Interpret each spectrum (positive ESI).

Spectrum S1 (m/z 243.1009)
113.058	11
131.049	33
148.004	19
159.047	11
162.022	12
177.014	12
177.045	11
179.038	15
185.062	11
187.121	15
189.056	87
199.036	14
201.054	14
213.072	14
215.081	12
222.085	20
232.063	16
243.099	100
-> Ion formula probably C15H15O3+. RT = 98 s

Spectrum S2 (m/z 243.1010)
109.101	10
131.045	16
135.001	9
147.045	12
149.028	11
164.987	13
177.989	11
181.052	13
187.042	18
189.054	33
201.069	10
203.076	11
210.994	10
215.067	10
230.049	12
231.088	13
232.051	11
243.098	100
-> By mass alone: 109.101 C8H13+. RT = 99 s

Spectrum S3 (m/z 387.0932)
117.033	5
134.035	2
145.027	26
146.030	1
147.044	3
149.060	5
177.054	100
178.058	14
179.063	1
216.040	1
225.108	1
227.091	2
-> [M+H]+ of C16H18O11; best candidate, uncertain: O-Feruloylgalactaric acid, COc1cc(C=CC(=O)OC(C(=O)O)C(O)C(O)C(O)C(=O)O)ccc1O. Estimated probability 0.50. RT = 101 s.
Ranked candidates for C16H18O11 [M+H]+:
O-Feruloylgalactaric acid, COc1cc(C=CC(=O)OC(C(=O)O)C(O)C(O)C(O)C(=O)O)ccc1O, p=50%
other, p=50%
Assigned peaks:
177.054: C10H9O3+
149.060: C9H9O2+
145.027: C9H5O2+
117.033: C8H5O+

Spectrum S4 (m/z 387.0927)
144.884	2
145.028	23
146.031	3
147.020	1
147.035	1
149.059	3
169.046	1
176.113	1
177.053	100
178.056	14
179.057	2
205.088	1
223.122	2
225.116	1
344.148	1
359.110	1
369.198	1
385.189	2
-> Likely formula C16H18O11 ([M+H]+, ion C16H19O11+). This scan alone may not settle the call. Estimated probability 0.92. RT = 102 s.
Ranked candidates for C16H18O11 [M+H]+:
O-Feruloylgalactaric acid, COc1cc(C=CC(=O)OC(C(=O)O)C(O)C(O)C(O)C(=O)O)ccc1O, p=30%
other, p=70%
Assigned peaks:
177.053: C10H9O3+
145.028: C9H5O2+

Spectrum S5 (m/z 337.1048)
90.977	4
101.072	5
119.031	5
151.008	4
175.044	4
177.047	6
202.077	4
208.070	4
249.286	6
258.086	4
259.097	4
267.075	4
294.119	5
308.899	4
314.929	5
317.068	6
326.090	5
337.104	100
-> Ion formula probably C18H18NaO5+. This scan alone may not settle the call. RT = 102 s

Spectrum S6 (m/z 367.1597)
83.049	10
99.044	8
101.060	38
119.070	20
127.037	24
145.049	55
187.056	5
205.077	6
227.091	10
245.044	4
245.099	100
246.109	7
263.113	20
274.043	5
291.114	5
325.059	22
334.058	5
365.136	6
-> Ion formula probably C15H27O10+. This scan alone may not settle the call. Estimated probability 0.75. RT = 104 s.
Assigned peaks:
263.113: C11H19O7+
245.099: C11H17O6+
145.049: C6H9O4+
127.037: C6H7O3+
119.070: C5H11O3+
101.060: C5H9O2+
99.044: C5H7O2+
83.049: C5H7O+

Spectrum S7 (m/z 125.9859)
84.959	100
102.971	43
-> Reads as calcium adduct ion (CaC3H4NO2+). This scan alone may not settle the call. Estimated probability 0.69. RT = 104 s

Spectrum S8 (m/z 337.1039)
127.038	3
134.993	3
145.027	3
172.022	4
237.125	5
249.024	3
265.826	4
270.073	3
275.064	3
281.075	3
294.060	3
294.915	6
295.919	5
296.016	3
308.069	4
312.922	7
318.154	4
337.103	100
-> Ion formula probably C18H18NaO5+. This scan alone may not settle the call. RT = 104 s

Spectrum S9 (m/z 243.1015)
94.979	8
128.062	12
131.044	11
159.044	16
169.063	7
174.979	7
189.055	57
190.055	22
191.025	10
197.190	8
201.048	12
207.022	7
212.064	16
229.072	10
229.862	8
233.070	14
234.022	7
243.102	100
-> Composition C15H15O3+; not identified further. RT = 105 s

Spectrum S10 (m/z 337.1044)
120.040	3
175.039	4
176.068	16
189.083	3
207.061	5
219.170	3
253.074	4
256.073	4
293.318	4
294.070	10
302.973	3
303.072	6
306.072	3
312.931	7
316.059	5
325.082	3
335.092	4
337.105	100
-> Ion formula probably C18H18NaO5+. This scan alone may not settle the call. RT = 105 s

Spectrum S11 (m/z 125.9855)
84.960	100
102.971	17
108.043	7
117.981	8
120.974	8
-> Reads as calcium adduct ion (CaC3H4NO2+). This scan alone may not settle the call. Estimated probability 0.84. RT = 105 s

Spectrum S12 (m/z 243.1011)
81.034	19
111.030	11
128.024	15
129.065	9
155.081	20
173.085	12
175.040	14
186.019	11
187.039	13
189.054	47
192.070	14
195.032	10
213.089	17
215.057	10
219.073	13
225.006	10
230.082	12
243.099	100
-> Ion formula probably C15H15O3+. RT = 106 s

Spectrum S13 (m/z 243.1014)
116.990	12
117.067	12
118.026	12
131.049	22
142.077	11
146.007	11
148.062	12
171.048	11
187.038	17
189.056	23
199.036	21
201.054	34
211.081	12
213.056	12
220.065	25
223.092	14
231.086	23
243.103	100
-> Composition C15H15O3+; not identified further. RT = 107 s

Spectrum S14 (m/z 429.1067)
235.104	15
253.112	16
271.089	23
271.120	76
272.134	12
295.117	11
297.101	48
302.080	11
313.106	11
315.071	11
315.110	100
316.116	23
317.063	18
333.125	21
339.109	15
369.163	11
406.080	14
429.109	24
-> Formula candidates: C16H21N4O8S+ (85% of fragment height). RT = 113 s

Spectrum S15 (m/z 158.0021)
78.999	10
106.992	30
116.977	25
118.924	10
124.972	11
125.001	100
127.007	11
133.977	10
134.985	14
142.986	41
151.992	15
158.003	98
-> Reads as inorganic or metal-containing ion. Estimated probability 0.80. RT = 116 s

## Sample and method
Species: Citrus sinensis
MS platform: maXis 4G
Preparation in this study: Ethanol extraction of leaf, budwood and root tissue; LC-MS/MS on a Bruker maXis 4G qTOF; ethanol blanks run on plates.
Run details: disease rating: 1.5; material: Leaf; genotype: rootstock Sour Orange; extract: ethanol; health: Survivor; strain: Parson Brown scion; setting: orchard grove
Study: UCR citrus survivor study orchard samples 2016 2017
